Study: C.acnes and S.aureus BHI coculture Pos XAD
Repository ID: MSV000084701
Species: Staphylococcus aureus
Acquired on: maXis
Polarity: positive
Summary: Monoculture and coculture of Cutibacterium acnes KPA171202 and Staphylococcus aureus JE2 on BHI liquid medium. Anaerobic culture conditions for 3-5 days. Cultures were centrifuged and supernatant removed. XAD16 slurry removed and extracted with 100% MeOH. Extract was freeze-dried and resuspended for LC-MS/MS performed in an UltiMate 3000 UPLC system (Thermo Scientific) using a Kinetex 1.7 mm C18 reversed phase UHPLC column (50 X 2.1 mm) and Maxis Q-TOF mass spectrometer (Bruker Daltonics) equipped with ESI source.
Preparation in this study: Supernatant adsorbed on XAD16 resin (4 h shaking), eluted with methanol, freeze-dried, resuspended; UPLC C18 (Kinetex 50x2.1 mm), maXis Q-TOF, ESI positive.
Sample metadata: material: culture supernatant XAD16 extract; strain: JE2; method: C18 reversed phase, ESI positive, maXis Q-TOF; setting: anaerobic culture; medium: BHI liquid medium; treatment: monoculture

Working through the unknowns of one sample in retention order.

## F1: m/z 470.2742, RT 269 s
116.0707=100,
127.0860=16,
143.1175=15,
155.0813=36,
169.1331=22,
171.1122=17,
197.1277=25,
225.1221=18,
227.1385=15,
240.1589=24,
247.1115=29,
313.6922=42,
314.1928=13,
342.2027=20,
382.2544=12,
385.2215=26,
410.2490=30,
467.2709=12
Fragments with one fitting formula: 116.0707 C5H10NO2+. Formula: undetermined. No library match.

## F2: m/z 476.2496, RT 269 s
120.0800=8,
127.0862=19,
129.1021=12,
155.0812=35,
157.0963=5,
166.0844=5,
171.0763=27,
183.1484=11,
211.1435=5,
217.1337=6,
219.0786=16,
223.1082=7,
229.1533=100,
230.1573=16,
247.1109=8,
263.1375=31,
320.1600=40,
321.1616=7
Best ion formula, uncertain: C23H34N5O6+. (p = 0.51).
Assigned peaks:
120.0800 = C8H10N+
127.0862 = C6H11N2O+
129.1021 = C6H13N2O+
155.0812 = C7H11N2O2+
157.0963 = C7H13N2O2+
171.0763 = C7H11N2O3+
183.1484 = C10H19N2O+
211.1435 = C11H19N2O2+
217.1337 = C13H17N2O+
223.1082 = C11H15N2O3+
229.1533 = C11H21N2O3+
247.1109 = C18H15O+
263.1375 = C14H19N2O3+
320.1600 = C16H22N3O4+ (C7H12N2O2 lost)

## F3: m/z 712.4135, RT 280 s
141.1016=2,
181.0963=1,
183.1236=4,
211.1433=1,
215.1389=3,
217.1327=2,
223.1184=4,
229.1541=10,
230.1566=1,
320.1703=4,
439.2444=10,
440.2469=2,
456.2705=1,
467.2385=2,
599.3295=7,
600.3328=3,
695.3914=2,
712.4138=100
Best ion formula, uncertain: C35H54N9O7+. (p = 0.64).
Assigned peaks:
141.1016 = C7H13N2O+
181.0963 = C9H13N2O2+
183.1236 = C8H15N4O+
211.1433 = C11H19N2O2+
215.1389 = C10H19N2O3+
217.1327 = C13H17N2O+
223.1184 = C10H15N4O2+
229.1541 = C11H21N2O3+
712.4138 = precursor

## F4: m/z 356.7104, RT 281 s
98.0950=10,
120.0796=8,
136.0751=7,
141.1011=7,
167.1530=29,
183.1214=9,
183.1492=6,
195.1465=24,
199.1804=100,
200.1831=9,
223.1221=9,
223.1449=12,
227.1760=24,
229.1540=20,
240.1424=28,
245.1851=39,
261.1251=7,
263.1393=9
Fragments with one fitting formula: 120.0796 C8H10N+. Formula: undetermined. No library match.

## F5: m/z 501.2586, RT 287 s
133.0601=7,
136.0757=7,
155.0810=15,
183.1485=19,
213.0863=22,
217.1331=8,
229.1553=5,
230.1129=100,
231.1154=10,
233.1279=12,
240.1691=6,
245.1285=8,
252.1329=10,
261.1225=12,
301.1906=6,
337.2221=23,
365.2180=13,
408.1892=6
Fragments with one fitting formula: 136.0757 C8H10NO+. Tentative formulas, best first: C27H37N2O7+ 0.31. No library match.

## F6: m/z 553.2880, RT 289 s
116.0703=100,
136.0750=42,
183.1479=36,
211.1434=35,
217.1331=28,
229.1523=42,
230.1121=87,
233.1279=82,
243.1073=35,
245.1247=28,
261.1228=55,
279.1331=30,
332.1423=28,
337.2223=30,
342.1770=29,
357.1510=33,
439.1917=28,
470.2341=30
Fragments with one fitting formula: 116.0703 C5H10NO2+. Formula: undetermined. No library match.

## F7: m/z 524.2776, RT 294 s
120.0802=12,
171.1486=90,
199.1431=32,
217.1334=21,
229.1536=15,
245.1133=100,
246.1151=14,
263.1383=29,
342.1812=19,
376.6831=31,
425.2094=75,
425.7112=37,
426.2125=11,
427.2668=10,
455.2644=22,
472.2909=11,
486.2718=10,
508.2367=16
Fragments with one fitting formula: 120.0802 C8H10N+. Formula: undetermined. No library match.

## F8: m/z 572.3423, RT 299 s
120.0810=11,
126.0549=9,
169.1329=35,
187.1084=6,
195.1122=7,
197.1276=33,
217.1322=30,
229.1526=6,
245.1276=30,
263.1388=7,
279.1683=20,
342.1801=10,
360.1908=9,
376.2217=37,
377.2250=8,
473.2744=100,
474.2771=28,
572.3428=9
[M+H]+ of C30H45N5O6; a weak lead is CC(C)CC(NC(=O)C(Cc1ccccc1)NC(=O)C1CCCN1C(=O)C1CCCN1C(=O)C(N)C(C)C)C(=O)O or something close to it. Likely class: Polypeptides. (p = 0.52).
Assigned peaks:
120.0810 = C8H10N+
126.0549 = C6H8NO2+
169.1329 = C9H17N2O+
195.1122 = C10H15N2O2+
197.1276 = C10H17N2O2+
217.1322 = C13H17N2O+
245.1276 = C14H17N2O2+
263.1388 = C14H19N2O3+
279.1683 = C15H23N2O3+
342.1801 = C19H24N3O3+
360.1908 = C19H26N3O4+
376.2217 = C20H30N3O4+ (C10H16N2O2 lost)
473.2744 = C25H37N4O5+ (C5H9NO lost)
572.3428 = precursor
Possible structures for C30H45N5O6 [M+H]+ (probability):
CC(C)CC(NC(=O)C(Cc1ccccc1)NC(=O)C1CCCN1C(=O)C1CCCN1C(=O)C(N)C(C)C)C(=O)O 0.30
CCC(C)C(NC(=O)C(Cc1ccccc1)NC(=O)C1CCCN1C(=O)C1CCCN1C(=O)C(N)C(C)C)C(=O)O (in silico) 0.03
none of these 0.67

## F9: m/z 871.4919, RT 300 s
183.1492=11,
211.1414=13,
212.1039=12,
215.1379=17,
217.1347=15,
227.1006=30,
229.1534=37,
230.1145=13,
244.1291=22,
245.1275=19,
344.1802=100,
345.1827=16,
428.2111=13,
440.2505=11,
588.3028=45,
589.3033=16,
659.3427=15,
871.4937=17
Ion C43H67N8O11+, likely [M+H]+ of C43H66N8O11; structure open. (p = 0.72).
Assigned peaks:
183.1492 = C10H19N2O+
215.1379 = C10H19N2O3+
229.1534 = C11H21N2O3+
230.1145 = C10H12N7+
245.1275 = C14H17N2O2+
659.3427 = C36H51O11+
871.4937 = precursor

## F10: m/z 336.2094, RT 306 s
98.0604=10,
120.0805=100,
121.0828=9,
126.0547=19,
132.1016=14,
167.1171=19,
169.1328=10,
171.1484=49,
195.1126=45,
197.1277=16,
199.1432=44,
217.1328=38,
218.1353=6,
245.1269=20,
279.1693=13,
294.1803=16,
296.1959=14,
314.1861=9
Fragments with one fitting formula: 120.0805 C8H10N+, 98.0604 C5H8NO+. Often a marker: 120.0805 (phenylalanine immonium); isomers are possible. Formula: undetermined. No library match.

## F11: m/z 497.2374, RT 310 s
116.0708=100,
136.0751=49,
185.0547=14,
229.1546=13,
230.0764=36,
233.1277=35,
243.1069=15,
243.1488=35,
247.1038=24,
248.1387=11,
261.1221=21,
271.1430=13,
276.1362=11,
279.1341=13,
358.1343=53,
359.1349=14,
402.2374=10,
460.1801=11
Fragments with one fitting formula: 116.0708 C5H10NO2+. Formula: undetermined. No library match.

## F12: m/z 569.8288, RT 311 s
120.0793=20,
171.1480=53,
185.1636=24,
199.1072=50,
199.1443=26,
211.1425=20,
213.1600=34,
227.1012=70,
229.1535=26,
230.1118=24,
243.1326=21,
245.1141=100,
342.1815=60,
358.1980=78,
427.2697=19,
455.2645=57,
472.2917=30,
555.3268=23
Formula: undetermined. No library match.

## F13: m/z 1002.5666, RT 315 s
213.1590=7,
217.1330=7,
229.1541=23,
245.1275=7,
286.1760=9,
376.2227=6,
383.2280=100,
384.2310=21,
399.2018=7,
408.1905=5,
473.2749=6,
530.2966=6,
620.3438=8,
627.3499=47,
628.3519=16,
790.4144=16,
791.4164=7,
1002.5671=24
Ion C52H76N9O11+, likely [M+H]+ of C52H75N9O11; structure open. (p = 0.88).
Assigned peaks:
213.1590 = C11H21N2O2+
217.1330 = C13H17N2O+
229.1541 = C11H21N2O3+
245.1275 = C14H17N2O2+
1002.5671 = precursor

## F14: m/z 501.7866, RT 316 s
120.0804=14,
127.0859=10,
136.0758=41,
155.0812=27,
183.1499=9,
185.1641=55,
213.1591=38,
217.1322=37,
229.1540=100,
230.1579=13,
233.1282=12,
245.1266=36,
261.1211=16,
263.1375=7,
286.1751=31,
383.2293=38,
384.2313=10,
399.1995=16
Fragments with one fitting formula: 136.0758 C8H10NO+, 120.0804 C8H10N+. Often a marker: 136.0758 (tyrosine immonium); isomers are possible. Formula: undetermined. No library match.

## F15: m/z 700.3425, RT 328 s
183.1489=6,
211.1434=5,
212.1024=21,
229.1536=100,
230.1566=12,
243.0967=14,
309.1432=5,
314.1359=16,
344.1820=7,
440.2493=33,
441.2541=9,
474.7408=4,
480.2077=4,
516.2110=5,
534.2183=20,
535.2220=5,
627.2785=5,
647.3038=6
Formula: undetermined. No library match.
